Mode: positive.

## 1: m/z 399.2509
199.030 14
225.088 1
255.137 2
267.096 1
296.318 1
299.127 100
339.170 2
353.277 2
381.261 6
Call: The ion is C18H40O7P+. This scan alone may not settle the call. RT = 31.3 min

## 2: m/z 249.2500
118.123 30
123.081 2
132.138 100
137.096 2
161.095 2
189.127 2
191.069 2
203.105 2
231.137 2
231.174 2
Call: No confident match or formula. RT = 31.5 min

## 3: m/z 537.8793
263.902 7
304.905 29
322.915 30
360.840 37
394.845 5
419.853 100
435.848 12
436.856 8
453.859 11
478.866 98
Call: Reads as inorganic or metal-containing ion. RT = 31.5 min

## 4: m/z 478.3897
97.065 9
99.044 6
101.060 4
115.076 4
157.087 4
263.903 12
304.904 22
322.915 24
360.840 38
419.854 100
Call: Tentative composition C29H52NO4+. This scan alone may not settle the call. Much of the strong signal is not assigned to this ion. RT = 31.5 min

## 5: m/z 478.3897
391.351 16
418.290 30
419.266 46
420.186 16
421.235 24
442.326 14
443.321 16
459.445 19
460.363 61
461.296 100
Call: Tentative composition C29H52NO4+. This scan alone may not settle the call. RT = 31.5 min

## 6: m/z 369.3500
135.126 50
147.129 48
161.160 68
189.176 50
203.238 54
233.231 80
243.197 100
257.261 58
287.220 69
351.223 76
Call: Tentative composition C27H45+. This scan alone may not settle the call. RT = 31.5 min

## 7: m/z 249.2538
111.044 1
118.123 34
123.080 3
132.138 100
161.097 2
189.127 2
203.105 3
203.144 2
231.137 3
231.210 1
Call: By mass alone: 132.138 C7H18NO+, 118.123 C6H16NO+. RT = 31.6 min

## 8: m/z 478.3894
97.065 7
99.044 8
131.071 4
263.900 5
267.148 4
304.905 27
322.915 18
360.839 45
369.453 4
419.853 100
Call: Tentative composition C29H52NO4+. This scan alone may not settle the call. Much of the strong signal is not assigned to this ion. RT = 31.6 min

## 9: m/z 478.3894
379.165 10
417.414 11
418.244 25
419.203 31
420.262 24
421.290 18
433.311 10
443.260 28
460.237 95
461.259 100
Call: Tentative composition C29H52NO4+. This scan alone may not settle the call. RT = 31.7 min

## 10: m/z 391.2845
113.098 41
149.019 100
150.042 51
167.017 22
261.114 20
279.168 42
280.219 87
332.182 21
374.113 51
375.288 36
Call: Tentative composition C24H39O4+. RT = 31.7 min

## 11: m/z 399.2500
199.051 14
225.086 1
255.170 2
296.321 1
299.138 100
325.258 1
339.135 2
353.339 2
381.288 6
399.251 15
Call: The ion is C18H40O7P+. This scan alone may not settle the call. Much of the strong signal is not assigned to this ion. RT = 31.7 min

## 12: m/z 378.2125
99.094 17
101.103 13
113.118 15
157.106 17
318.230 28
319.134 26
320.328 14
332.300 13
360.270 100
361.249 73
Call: Tentative composition C17H32NO8+. This scan alone may not settle the call. RT = 31.7 min

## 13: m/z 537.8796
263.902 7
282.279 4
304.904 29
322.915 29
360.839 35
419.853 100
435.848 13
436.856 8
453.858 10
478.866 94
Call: Reads as inorganic or metal-containing ion. RT = 31.7 min

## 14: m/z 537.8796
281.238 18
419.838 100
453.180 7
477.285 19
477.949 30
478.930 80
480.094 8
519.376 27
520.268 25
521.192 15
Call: Reads as inorganic or metal-containing ion. This scan alone may not settle the call. RT = 31.7 min

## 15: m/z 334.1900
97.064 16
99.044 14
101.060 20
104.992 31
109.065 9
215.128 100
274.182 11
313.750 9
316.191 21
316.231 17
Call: By mass alone: 109.065 C7H9O+, 101.060 C5H9O2+, 99.044 C5H7O2+. RT = 31.7 min

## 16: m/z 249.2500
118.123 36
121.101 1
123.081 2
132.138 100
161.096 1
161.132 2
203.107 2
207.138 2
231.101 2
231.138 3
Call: No confident match or formula. RT = 31.8 min

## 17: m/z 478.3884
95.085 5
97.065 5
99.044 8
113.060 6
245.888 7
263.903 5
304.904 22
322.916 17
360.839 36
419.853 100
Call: Tentative composition C29H52NO4+. This scan alone may not settle the call. Much of the strong signal is not assigned to this ion. RT = 31.9 min

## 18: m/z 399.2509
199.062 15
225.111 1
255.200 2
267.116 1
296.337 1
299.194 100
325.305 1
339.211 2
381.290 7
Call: Tentative composition C18H40O7P+. This scan alone may not settle the call. Much of the strong signal is not assigned to this ion. RT = 31.9 min

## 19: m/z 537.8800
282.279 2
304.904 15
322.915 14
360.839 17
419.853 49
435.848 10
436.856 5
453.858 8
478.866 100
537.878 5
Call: Reads as inorganic or metal-containing ion. RT = 31.9 min

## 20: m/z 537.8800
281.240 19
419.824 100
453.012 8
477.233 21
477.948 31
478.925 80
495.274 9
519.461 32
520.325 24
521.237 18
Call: Reads as inorganic or metal-containing ion. This scan alone may not settle the call. RT = 31.9 min

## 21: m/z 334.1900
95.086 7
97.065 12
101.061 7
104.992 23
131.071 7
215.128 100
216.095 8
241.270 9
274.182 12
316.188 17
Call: By mass alone: 131.071 C6H11O3+, 97.065 C6H9O+, 95.086 C7H11+. RT = 32.0 min

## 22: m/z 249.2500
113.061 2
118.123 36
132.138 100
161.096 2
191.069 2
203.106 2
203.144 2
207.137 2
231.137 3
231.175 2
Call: No confident match or formula. RT = 32.1 min

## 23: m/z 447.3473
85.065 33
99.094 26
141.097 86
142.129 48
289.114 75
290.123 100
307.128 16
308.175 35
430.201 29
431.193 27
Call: Tentative composition C28H47O4+. Much of the strong signal is not assigned to this ion. RT = 32.1 min

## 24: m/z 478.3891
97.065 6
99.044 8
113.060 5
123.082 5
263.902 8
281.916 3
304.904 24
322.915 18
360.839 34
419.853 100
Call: Tentative composition C29H52NO4+. This scan alone may not settle the call. Much of the strong signal is not assigned to this ion. RT = 32.1 min

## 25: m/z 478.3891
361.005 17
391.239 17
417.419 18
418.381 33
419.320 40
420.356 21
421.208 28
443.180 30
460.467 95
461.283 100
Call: Tentative composition C29H52NO4+. This scan alone may not settle the call. RT = 32.1 min

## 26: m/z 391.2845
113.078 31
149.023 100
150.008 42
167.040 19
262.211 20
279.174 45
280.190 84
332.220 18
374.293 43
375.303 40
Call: Tentative composition C24H39O4+. Much of the strong signal is not assigned to this ion. RT = 32.1 min

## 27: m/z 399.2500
199.053 15 C9H12O3P+
225.160 1
255.248 2
267.137 1
296.350 1
299.163 100 C12H28O6P+ (piece *OP(=O)(OCCOCCCC)OCCOCCCC)
339.342 2
353.302 2
381.302 6
399.248 16 precursor
Call: Likely Tri(butoxyethyl)phosphate, CCCCOCCOP(=O)(OCCOCCCC)OCCOCCCC (C18H39O7P, [M+H]+). This scan alone may not settle the call. RT = 32.1 min.
Structure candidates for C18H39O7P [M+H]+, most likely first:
  Tri(butoxyethyl)phosphate, CCCCOCCOP(=O)(OCCOCCCC)OCCOCCCC, p=75%
  other, p=25%

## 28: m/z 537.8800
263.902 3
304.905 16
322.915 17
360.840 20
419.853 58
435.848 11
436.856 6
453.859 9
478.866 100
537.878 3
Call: Reads as inorganic or metal-containing ion. RT = 32.2 min

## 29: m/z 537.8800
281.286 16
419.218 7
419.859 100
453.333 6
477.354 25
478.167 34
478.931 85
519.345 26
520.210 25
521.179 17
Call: Reads as inorganic or metal-containing ion. This scan alone may not settle the call. RT = 32.2 min

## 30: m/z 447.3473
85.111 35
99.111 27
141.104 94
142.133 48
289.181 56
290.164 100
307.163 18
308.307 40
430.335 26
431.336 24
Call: Tentative composition C28H47O4+. Much of the strong signal is not assigned to this ion. RT = 32.2 min

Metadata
Instrument: LTQ Velos ETD
Study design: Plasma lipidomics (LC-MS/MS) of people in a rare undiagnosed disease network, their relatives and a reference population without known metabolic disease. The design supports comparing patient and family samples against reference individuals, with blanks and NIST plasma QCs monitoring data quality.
Run type: pooled QC
Method: LC-MS/MS lipidomics positive mode
Title: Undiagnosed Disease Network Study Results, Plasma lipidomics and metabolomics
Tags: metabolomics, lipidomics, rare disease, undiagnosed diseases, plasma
